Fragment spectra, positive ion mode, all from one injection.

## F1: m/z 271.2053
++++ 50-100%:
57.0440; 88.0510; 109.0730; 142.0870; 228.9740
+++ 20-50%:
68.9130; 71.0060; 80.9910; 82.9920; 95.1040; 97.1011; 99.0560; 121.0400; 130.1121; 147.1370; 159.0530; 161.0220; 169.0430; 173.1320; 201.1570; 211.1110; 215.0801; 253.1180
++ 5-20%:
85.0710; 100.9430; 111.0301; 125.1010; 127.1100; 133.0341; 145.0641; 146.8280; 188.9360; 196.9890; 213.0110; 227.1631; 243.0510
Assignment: No formula scored well. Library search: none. tR 24.0 min.

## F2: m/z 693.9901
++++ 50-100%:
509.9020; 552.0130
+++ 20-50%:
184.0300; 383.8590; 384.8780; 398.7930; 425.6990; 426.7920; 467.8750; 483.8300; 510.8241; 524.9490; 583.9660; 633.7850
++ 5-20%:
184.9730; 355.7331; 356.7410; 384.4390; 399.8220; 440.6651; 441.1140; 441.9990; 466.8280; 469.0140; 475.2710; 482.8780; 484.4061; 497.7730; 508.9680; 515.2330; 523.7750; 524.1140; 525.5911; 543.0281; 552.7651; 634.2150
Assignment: Likely inorganic or metal-containing ion. (p = 0.65). tR 24.0 min.

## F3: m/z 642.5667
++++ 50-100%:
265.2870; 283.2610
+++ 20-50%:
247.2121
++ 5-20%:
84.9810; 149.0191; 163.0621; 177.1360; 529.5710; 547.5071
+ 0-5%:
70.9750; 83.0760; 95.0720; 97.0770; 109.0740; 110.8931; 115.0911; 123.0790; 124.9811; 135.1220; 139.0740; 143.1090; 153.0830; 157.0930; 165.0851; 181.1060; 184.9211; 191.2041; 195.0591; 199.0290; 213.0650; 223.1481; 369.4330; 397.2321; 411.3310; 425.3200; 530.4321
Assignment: Best ion formula, uncertain: C38H76NO6+. tR 24.0 min.

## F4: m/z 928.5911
++++ 50-100%:
653.5580
++ 5-20%:
80.9021; 95.0860 [C7H11+]; 173.0190; 305.7531; 651.6260 [C42H83O4+]; 652.5820 [C47H74N+]; 653.9150
+ 0-5%:
86.0880; 96.0060; 103.9821; 119.0371; 133.0540; 145.1910; 147.0010; 155.0661; 174.0850; 184.0500; 185.0771; 306.1740; 308.2401; 320.1420 [C24H18N+]; 343.1820; 369.1780; 456.6720; 549.6690; 560.7260; 604.2271; 652.9230; 653.2410; 654.2290; 762.4191; 767.4750; 769.1580; 769.4750; 809.2861
Assignment: Best ion formula, uncertain: C49H87NO13P+. Another ion of the same compound would help confirm this. (p = 0.72). tR 24.0 min.

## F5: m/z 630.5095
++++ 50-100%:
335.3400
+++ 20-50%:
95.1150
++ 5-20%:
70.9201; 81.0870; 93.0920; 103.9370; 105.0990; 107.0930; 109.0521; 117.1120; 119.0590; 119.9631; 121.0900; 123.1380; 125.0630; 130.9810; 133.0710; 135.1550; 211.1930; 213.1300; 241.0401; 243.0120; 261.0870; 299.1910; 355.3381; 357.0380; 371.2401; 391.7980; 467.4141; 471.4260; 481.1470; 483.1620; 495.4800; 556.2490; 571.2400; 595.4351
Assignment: Best ion formula, uncertain: C39H68NO5+. A better scan would help confirm this. Some main peaks are unassigned, so the spectrum may be mixed. tR 24.1 min.

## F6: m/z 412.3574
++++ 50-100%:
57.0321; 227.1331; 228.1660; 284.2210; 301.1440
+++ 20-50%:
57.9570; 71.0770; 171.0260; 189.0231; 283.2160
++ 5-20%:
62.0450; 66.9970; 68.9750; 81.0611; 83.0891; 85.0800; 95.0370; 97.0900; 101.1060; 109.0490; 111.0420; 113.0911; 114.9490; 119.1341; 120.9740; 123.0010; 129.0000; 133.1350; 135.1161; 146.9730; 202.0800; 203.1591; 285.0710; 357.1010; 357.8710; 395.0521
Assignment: No formula scored well. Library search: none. tR 24.1 min.

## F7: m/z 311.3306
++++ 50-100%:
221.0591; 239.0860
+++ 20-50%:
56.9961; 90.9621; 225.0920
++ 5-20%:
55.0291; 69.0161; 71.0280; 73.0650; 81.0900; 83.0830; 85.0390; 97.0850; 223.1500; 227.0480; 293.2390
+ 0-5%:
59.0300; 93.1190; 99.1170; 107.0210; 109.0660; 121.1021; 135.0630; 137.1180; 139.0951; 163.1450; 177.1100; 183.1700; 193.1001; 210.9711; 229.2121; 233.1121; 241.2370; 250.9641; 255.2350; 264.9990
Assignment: No formula scored well. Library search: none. tR 24.1 min.

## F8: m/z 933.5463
++++ 50-100%:
283.0310
+++ 20-50%:
651.5840; 673.5291
++ 5-20%:
264.9770; 691.5151 [C43H73NaO3P+]
+ 0-5%:
79.1001; 81.0010; 82.9870; 95.0810; 99.0331; 104.1051; 117.0370; 147.1691; 184.9150; 202.8710; 203.1830; 284.3490; 427.2901; 443.3500 [C29H47O3+]; 487.4140; 550.2960; 623.3510; 649.3381; 673.9811; 765.3481
Assignment: Tentatively the lipid PI 40:6 (C49H83O13P, [M+Na]+). A better scan would help confirm this. (p = 0.69). tR 24.1 min.

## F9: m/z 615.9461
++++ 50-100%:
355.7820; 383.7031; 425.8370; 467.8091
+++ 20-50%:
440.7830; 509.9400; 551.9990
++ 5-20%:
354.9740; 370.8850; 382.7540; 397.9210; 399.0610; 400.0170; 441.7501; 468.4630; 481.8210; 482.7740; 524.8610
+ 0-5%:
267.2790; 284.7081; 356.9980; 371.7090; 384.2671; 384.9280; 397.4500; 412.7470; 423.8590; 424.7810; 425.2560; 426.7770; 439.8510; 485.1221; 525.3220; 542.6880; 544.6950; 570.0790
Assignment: Likely inorganic or metal-containing ion. (p = 0.65). tR 24.1 min.

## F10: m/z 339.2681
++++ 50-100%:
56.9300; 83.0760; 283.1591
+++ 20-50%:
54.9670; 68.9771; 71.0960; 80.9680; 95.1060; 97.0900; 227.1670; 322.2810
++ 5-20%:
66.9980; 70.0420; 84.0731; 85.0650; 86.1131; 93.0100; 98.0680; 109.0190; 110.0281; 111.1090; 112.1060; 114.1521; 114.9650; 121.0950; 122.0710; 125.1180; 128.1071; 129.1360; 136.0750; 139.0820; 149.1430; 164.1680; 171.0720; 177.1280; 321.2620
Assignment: No formula scored well. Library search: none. tR 24.1 min.

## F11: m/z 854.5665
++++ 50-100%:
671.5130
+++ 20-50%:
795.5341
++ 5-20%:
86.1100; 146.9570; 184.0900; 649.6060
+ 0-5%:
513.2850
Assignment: Ion C48H82NNaO8P+, likely [M+Na]+ of C48H82NO8P; structure open. A better scan would help confirm this. (p = 0.87). tR 24.1 min.

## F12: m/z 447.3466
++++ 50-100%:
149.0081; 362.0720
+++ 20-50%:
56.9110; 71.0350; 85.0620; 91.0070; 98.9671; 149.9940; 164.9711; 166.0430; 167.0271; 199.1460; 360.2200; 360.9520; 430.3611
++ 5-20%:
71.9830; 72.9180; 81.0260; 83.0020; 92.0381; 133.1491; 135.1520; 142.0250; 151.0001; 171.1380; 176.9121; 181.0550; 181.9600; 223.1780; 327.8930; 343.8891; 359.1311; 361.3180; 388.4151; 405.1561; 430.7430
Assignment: Best ion formula, uncertain: C28H47O4+. Some main peaks are unassigned, so the spectrum may be mixed. tR 24.1 min.

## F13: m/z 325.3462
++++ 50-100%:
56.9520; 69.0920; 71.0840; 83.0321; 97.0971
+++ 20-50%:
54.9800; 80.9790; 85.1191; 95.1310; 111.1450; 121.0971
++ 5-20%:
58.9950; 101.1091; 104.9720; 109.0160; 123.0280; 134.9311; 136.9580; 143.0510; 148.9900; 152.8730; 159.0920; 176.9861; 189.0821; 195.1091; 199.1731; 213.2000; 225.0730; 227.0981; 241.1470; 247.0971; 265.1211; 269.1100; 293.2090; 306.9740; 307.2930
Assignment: No formula scored well. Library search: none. tR 24.1 min.

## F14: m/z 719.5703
++++ 50-100%:
184.1091 [C6H19NO3P+]
++ 5-20%:
185.0960 [C13H13O+]
+ 0-5%:
124.9481; 146.9200; 573.5490; 595.4780 [C31H68N2O6P+]
Assignment: Tentatively the lipid SM 34:0;O4 (C39H81N2O8P, [M+H-H2O]+). (p = 0.52). tR 24.1 min.

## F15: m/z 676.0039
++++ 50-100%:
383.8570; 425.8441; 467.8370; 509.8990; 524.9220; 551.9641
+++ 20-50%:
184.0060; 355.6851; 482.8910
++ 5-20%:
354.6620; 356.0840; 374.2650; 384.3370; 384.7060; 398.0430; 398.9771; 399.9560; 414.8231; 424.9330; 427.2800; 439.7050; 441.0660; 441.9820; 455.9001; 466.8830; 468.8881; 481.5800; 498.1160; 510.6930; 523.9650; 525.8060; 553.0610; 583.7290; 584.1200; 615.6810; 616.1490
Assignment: Likely inorganic or metal-containing ion. (p = 0.65). tR 24.1 min.

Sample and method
Source: Homo sapiens
Instrument: Orbitrap Eclipse
Material: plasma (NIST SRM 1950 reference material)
Method: MS/MS in quadrupole linear ion trap
Study: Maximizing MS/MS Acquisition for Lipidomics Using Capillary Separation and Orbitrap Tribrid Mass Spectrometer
Tags: lipidomics, nanoLC, tribrid instrument
